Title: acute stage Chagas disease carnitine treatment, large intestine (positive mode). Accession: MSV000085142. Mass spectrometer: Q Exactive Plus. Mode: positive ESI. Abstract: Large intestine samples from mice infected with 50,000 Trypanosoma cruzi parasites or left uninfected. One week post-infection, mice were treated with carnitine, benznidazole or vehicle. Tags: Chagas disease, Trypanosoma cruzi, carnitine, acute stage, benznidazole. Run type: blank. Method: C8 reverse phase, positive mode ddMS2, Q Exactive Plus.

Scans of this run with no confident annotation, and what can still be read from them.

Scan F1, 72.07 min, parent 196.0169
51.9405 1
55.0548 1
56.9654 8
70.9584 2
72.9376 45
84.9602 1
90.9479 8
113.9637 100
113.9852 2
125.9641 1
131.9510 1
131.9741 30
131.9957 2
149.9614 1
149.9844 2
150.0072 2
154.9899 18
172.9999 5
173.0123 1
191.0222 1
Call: Likely inorganic or metal-containing ion.

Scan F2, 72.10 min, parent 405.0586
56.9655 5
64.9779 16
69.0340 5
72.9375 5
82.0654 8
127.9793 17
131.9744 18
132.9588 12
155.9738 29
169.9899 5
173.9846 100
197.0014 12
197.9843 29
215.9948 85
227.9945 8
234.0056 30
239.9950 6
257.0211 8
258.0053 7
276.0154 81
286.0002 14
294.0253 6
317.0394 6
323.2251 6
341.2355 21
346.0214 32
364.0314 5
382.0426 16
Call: Losses from the precursor: C5H7NO3 to 276.0154. Small ions: 82.0654 C5H8N+, 69.0340 C4H5O+. No formula scored well. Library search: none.

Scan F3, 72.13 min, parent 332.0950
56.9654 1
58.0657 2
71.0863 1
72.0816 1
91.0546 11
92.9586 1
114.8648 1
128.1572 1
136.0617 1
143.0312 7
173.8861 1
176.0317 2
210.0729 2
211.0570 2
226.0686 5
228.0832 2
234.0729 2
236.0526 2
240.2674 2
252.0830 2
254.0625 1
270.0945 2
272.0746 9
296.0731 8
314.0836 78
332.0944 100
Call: Ion formula C11H19NNaO9+; adduct and structure open.

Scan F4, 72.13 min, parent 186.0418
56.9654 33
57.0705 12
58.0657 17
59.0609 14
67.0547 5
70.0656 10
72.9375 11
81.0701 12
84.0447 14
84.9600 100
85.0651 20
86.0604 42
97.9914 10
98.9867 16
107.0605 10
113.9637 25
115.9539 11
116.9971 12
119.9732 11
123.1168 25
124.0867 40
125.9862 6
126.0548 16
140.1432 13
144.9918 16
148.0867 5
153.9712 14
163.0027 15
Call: Small ions: 107.0605 C6H7N2+, 84.0447 C4H6NO+, 81.0701 C6H9+, 70.0656 C4H8N+, 67.0547 C5H7+, 59.0609 C2H7N2+, 58.0657 C3H8N+. No formula scored well. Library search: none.

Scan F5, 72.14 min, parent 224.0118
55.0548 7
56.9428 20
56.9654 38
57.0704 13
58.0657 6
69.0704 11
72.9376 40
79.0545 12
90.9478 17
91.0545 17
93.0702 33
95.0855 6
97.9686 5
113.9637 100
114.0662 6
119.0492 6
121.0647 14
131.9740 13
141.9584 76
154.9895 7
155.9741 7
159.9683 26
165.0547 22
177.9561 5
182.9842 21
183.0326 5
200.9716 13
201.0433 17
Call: Likely iron adduct ion: FeC7H10N3O2+.

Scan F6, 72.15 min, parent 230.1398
55.0547 1 C4H7+
56.9653 5
57.0705 1 C4H9+
58.0657 1 C3H8N+
66.0345 1 C4H4N+
69.0704 1 C5H9+
72.0811 2 C4H10N+
81.0701 1 C6H9+
82.0653 3 C5H8N+
84.9599 3
86.0967 1 C5H12N+
107.0604 8 C6H7N2+
113.9634 1
124.0869 17 C6H10N3+
127.0322 3
132.9286 3
148.0866 11 C8H10N3+
149.0825 5 C7H9N4+
160.9235 1
168.1216 1
172.0866 1 C10H10N3+
178.9337 1
186.1059 1
189.1131 5 C10H13N4+
206.9275 4
212.1636 1
213.1133 2 C12H13N4+
230.1396 100 C12H16N5+ (precursor)
Call: Tentative composition C12H16N5+.

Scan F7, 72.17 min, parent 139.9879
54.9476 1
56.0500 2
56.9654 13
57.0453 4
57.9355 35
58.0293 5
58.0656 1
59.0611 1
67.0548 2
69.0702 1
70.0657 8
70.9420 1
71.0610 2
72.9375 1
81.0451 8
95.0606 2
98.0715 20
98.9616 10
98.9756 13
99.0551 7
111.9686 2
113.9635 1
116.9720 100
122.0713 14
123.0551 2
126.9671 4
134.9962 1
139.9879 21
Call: No formula scored well. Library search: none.

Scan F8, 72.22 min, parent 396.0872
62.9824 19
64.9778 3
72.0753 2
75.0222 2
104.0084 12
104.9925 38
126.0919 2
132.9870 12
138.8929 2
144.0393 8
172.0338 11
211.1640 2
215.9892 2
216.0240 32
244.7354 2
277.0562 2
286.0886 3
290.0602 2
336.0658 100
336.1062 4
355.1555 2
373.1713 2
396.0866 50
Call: Losses from the precursor: C2H4O2 to 336.0658, C6H12O6 to 216.0240. No formula scored well. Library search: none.

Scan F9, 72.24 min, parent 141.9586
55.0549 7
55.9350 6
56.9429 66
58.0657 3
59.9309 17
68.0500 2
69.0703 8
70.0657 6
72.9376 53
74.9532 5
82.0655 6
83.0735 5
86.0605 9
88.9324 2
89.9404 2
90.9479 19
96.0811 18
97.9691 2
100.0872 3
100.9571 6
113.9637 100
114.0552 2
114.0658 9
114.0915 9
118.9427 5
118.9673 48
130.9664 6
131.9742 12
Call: Likely inorganic or metal-containing ion.

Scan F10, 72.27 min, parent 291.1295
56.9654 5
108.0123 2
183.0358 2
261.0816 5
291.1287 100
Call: Ion formula C20H20P+; adduct and structure open.

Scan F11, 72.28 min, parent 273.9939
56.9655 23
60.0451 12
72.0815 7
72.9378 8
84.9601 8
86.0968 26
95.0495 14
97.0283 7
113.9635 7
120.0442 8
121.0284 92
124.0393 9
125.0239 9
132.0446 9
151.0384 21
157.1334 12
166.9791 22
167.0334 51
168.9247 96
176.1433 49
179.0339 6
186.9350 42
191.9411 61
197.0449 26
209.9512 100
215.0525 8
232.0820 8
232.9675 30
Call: No formula scored well. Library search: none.

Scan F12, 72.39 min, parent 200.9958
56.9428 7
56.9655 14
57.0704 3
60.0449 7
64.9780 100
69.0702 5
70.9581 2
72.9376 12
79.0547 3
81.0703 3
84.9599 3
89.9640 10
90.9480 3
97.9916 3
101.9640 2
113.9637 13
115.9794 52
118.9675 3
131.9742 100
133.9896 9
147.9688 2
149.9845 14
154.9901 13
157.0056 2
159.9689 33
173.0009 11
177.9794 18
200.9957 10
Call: Likely inorganic or metal-containing ion.

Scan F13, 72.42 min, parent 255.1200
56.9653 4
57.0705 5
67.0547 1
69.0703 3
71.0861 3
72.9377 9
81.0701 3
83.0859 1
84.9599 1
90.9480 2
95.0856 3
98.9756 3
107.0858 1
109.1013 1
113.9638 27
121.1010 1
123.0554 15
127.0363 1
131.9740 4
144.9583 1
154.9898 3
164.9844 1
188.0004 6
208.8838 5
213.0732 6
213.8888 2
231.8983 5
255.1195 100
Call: Losses from the precursor: C3H6 to 213.0732. Small ions: 123.0554 C6H7N2O+, 95.0856 C7H11+, 83.0859 C6H11+, 81.0701 C6H9+, 69.0703 C5H9+. No formula scored well. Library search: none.

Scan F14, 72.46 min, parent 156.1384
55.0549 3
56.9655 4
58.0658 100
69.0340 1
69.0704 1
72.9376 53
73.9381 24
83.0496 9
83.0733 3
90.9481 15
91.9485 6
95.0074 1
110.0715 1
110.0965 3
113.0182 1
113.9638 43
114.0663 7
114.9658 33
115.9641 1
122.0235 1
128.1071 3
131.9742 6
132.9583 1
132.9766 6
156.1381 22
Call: Likely Triacetonamine, CC1(C)CC(=O)CC(C)(C)N1 (C9H17NO, [M+H]+). Much of the strong signal is not assigned to this ion.

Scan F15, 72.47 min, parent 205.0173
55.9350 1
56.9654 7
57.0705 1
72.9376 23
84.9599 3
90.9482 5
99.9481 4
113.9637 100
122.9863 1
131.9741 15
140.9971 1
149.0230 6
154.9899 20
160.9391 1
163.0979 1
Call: Likely inorganic or metal-containing ion.

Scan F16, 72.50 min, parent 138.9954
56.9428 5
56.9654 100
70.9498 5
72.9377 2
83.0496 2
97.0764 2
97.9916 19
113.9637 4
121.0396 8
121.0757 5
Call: Likely inorganic or metal-containing ion.

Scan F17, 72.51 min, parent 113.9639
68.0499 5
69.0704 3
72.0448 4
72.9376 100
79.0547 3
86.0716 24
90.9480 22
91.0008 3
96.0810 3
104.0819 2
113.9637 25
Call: Likely iron adduct ion: FeC2H4NO+.

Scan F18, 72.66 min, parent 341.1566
56.8965 1
57.0705 3 C4H9+
64.9779 2
81.0706 1 C6H9+
96.0530 1
110.9358 1
195.0634 4 C8H12NaO4+
213.0730 11 C8H14NaO5+
237.1086 12
281.0533 1
299.1096 8 C12H20NaO7+
326.9702 1
334.2865 1
341.1561 100 C15H26NaO7+ (precursor)
Call: Ion C15H26NaO7+, likely [M+Na]+ of C15H26O7; structure open.
Possible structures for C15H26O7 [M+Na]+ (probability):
  0.08 CC(O)CC(=O)OC(C)CC(=O)OC(C)CC(=O)OC(C)C (in silico)
  0.03 tripropyl 2-hydroxypropane-1,2,3-tricarboxylate, CCCOC(=O)CC(O)(CC(=O)OCCC)C(=O)OCCC
  0.89 none of these

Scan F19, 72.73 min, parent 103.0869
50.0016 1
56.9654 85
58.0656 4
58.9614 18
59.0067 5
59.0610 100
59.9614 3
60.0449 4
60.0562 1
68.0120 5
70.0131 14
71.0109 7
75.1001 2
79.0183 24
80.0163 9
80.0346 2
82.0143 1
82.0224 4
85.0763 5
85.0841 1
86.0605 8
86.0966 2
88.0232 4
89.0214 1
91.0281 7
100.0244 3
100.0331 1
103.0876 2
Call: Tentative composition C4H11N2O+. This ion alone may not settle the call. Much of the strong signal is not assigned to this ion.
